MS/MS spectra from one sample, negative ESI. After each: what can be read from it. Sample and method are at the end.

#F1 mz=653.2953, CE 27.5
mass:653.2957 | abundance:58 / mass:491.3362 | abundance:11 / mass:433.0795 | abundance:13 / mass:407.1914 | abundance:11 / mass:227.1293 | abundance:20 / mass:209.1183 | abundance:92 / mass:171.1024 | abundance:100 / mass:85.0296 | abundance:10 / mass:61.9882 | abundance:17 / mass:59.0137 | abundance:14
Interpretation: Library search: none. No formula scored well. Fragments with one fitting formula: 171.1024 C9H15O3-, 85.0296 C4H5O2-, 59.0137 C2H3O2-.

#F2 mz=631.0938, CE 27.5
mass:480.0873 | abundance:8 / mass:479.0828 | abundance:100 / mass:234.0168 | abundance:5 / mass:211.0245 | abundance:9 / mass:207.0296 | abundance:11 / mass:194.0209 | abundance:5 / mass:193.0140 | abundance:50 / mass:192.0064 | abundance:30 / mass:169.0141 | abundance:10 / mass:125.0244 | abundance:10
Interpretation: [M-H]- of C28H24O17; a weak lead is COc1c(O)cc2c(c1O)C1OC(COC(=O)c3cc(O)c(O)c(O)c3)C(O)C(OC(=O)c3cc(O)c(O)c(O)c3)C1OC2=O or something close to it.

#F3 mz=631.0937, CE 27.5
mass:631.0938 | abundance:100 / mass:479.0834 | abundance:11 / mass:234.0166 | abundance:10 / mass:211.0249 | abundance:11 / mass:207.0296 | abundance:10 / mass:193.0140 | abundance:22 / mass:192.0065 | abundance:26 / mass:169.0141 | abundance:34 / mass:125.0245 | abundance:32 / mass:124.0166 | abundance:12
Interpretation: [M-H]- of C28H24O17; a weak lead is COc1c(O)cc2c(c1O)C1OC(COC(=O)c3cc(O)c(O)c(O)c3)C(O)C(OC(=O)c3cc(O)c(O)c(O)c3)C1OC2=O or something close to it.

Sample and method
Species named by the depositors: Bergenia purpurascens
Mass spectrometer: Q Exactive
Project: Reference metabolome of Bergenia purpurascens, several tissues, redundant spectra removed
